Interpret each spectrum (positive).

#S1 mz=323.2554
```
97.0991,"19"
111.1179,"19"
121.1024,"28"
135.1177,"31"
149.1331,"29" C11H17+ loss of C7H19NaO3
157.1232,"18"
163.1487,"23" C12H19+ loss of C6H17NaO3
199.1685,"22" C12H23O2+ loss of C6H13NaO
247.2416,"55" C18H31+ loss of H5NaO3
265.2500,"101" C16H34NaO+ loss of C2H2O2
266.2611,"19"
283.2630,"157" C18H35O2+ loss of HNaO
284.2650,"23"
323.2556,"999" precursor
```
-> Ion formula probably C18H36NaO3+. (p = 0.85). Retention time: 384 s.

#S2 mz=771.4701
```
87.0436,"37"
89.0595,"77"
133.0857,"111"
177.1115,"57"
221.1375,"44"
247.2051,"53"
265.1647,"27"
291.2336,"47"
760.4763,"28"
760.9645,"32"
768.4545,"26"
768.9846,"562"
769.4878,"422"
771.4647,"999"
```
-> Small ions: 133.0857 C6H13O3+, 89.0595 C4H9O2+, 87.0436 C4H7O2+. Often a marker: 133.0857 (polyethylene glycol unit); isomers are possible. Retention time: 366 s.

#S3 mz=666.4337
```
89.0578,"83"
125.0025,"43"
133.0848,"95" C6H13O3+
184.0733,"999" C5H15NO4P+
185.0751,"54"
337.1043,"229" C13H22O8P+
365.1348,"103" C15H26O8P+
662.4002,"47"
663.3528,"41"
663.4645,"600"
664.4708,"277"
666.4330,"536" precursor
```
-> Likely the lipid PC 25:1;O2 (C33H64NO10P, [M+H]+). A better scan would help confirm this. (p = 0.77). Retention time: 380 s.

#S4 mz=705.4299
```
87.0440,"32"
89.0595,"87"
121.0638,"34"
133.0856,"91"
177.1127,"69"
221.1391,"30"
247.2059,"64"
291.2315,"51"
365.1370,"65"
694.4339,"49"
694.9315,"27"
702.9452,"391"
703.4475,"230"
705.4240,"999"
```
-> Small ions: 89.0595 C4H9O2+, 87.0440 C4H7O2+. Often a marker: 89.0595 (polyethylene glycol unit); isomers are possible. Retention time: 368 s.

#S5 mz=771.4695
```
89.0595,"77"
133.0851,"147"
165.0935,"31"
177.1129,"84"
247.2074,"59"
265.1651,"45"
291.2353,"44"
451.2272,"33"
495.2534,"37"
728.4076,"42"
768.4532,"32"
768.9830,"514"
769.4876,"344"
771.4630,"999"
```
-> Small ions: 89.0595 C4H9O2+. Often a marker: 89.0595 (polyethylene glycol unit); isomers are possible. Retention time: 366 s.

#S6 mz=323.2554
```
97.1006,"13" C7H13+
111.1155,"15"
121.1010,"17" C9H13+
125.0950,"20" C8H13O+ loss of C10H23NaO2
135.1163,"19" C10H15+ loss of C8H21NaO3
139.1125,"20"
149.1332,"17"
153.1285,"17"
171.1360,"14"
177.1630,"22" C13H21+ loss of C5H15NaO3
247.2424,"22" C18H31+ loss of H5NaO3
265.2514,"86" C18H33O+ loss of H3NaO2
283.2635,"120" C18H35O2+ loss of HNaO
323.2555,"999" precursor
```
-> Ion formula probably C18H36NaO3+. (p = 0.85). Retention time: 383 s.

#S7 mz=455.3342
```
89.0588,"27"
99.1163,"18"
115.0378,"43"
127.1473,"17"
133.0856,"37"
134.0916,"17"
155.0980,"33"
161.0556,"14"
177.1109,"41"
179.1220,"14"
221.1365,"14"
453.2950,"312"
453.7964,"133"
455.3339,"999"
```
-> Ion formula probably C24H48NaO6+. Another ion of the same compound would help confirm this. Retention time: 386 s.

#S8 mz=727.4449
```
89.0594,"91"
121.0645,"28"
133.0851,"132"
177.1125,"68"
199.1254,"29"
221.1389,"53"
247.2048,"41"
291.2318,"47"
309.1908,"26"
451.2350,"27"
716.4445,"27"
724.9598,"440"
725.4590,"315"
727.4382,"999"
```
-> Small ions: 89.0594 C4H9O2+. Often a marker: 89.0594 (polyethylene glycol unit); isomers are possible. Retention time: 367 s.

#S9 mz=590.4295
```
89.0596,"338"
121.0638,"154" C8H9O+
131.0703,"148" C6H11O3+
133.0857,"544"
177.1123,"188"
279.2345,"200"
291.2303,"231" C19H31O2+
292.2325,"180"
319.2224,"142"
573.4007,"447" C31H57O9+ loss of NH3
574.4091,"214"
575.4099,"180"
588.3843,"123"
590.4244,"999" precursor
```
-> [M+NH4]+ of C31H56O9; best candidate, uncertain: CCCCCCCCCc1ccc(OCCOCCOCCOCCOCCOCCOCCOCCO)cc1. A better scan would help confirm this. (p = 0.60). Retention time: 379 s.
Candidates for C31H56O9 [M+NH4]+, with the chance of each: 0.60 CCCCCCCCCc1ccc(OCCOCCOCCOCCOCCOCCOCCOCCO)cc1; 0.40 not listed

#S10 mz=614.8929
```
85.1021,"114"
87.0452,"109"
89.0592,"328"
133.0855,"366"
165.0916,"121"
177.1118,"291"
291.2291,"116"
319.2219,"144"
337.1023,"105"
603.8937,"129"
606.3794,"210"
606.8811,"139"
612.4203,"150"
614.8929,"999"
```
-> Small ions: 89.0592 C4H9O2+. Often a marker: 89.0592 (polyethylene glycol unit); isomers are possible. Retention time: 372 s.

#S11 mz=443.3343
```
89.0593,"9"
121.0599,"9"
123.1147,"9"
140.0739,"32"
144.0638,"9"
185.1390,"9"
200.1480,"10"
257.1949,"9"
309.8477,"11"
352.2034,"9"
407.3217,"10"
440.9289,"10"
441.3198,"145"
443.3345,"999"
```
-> Ion formula probably C23H48NaO6+. Another ion of the same compound would help confirm this. Retention time: 385 s.

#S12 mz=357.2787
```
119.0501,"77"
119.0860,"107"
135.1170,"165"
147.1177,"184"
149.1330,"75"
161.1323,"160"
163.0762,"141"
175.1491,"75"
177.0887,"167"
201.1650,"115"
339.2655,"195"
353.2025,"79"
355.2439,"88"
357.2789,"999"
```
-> The ion is C24H37O2+. Retention time: 376 s.

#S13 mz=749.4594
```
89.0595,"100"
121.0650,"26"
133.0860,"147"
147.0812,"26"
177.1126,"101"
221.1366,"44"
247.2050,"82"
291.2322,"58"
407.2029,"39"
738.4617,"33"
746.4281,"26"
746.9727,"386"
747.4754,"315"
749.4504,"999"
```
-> Small ions: 133.0860 C6H13O3+, 121.0650 C8H9O+, 89.0595 C4H9O2+. Often a marker: 133.0860 (polyethylene glycol unit), 89.0595 (polyethylene glycol unit); isomers are possible. Retention time: 367 s.

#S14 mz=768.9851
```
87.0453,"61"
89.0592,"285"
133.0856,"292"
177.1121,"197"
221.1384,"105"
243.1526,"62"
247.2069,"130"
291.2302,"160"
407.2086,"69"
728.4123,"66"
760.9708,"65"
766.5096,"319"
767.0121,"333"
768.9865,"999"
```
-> Small ions: 89.0592 C4H9O2+. Often a marker: 89.0592 (polyethylene glycol unit); isomers are possible. Retention time: 366 s.

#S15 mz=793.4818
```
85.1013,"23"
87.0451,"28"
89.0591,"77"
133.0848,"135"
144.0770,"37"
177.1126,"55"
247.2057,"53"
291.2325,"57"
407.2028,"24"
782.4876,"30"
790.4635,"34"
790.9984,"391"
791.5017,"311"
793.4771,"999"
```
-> Small ions: 89.0591 C4H9O2+, 85.1013 C6H13+. Often a marker: 89.0591 (polyethylene glycol unit); isomers are possible. Retention time: 366 s.

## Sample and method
Species: Homo sapiens
Mass spectrometer: maXis
Study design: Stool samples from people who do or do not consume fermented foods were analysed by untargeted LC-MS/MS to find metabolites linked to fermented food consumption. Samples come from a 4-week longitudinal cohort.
Material: feces
Title: Danone fermentation study
